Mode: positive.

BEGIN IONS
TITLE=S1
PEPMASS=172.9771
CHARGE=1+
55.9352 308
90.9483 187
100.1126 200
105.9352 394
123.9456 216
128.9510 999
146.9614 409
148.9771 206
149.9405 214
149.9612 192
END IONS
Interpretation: Reads as inorganic or metal-containing ion. (p = 0.80). RT 26 s.

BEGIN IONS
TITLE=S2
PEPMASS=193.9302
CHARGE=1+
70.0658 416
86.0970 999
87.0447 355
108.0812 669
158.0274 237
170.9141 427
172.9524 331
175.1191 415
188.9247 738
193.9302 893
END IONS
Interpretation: Probably not a sample metabolite as such: iron adduct ion, FeC3H5NO3Cl+. This scan alone may not settle the call. (p = 0.90). RT 25 s.

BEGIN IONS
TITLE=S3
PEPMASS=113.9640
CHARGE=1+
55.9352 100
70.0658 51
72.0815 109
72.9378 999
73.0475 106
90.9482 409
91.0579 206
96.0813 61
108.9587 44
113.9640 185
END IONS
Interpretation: Probably not a sample metabolite as such: iron adduct ion, FeC2H4NO+. (p = 0.97). RT 26 s.

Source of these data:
Source given for the study: Homo sapiens
Instrument: Q Exactive
Study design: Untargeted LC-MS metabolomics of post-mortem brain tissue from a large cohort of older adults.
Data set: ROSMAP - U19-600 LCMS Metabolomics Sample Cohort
Tags: brain
